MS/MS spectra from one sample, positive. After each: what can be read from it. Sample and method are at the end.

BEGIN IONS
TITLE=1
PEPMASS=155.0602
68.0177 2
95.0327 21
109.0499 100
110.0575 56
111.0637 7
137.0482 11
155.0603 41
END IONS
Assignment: Losses from the precursor: H2O to 137.0482. Retention 0.3 min.

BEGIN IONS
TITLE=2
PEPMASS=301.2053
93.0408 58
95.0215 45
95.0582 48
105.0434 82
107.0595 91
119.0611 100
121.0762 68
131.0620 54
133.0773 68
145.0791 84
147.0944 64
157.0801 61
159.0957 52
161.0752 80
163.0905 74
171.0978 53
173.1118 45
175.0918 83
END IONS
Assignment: Not annotated. Retention 3.7 min.

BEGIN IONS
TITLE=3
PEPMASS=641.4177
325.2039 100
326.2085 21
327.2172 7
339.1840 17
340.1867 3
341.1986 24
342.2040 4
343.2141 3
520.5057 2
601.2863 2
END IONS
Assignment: Ranked ion formulas (unconfirmed): C37H57N2O7+ 0.18. Retention 5.8 min.

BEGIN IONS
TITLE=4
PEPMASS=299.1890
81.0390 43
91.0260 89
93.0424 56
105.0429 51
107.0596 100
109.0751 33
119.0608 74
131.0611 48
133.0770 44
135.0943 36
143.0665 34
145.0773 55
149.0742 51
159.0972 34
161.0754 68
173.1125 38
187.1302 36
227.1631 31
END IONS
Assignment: Low-mass fragments fit 119.0608 C7H7N2+. Retention 8.1 min.

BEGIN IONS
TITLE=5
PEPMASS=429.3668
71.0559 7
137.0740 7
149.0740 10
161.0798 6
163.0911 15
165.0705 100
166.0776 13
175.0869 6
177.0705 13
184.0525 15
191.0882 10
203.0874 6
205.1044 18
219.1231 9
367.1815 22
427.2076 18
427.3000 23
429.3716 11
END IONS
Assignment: Low-mass fragments fit 165.0705 C13H9+. Retention 9.9 min.

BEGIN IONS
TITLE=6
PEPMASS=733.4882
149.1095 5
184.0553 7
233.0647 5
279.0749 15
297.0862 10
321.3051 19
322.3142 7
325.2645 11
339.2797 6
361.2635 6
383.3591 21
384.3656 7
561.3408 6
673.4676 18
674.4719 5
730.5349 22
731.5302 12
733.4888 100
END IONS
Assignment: Losses from the precursor: C2H4O2 to 673.4676. Retention 9.9 min.

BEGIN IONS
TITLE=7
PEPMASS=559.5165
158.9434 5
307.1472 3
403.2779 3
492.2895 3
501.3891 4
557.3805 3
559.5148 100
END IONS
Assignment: Likely inorganic or metal-containing ion. This scan alone may not settle the call. Retention 11.8 min.

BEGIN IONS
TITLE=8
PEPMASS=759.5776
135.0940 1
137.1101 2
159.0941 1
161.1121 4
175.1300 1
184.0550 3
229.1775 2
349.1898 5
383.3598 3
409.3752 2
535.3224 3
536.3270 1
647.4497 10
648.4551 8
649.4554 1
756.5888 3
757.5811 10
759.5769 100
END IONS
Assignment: Unassigned. Retention 12.1 min.

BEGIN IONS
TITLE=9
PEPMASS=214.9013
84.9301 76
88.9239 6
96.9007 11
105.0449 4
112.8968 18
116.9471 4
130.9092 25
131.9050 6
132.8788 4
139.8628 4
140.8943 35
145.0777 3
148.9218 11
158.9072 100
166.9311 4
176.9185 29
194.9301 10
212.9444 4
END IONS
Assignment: Likely inorganic or metal-containing ion. Retention 12.3 min.

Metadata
Organism: Sarcophyton glaucum
Mass spectrometer: maXis
Setting: Short Drop-Off, outer slope
Material: soft coral crude extract
Extract: dichloromethane-methanol (1:1)
Method: C18 reverse phase, ESI positive, maXis
Latitude and longitude as deposited: 7.26 N, 134.52 E
Strain: S. glaucum clade F
Study: Sarcophyton coral samples from Palau
Tags: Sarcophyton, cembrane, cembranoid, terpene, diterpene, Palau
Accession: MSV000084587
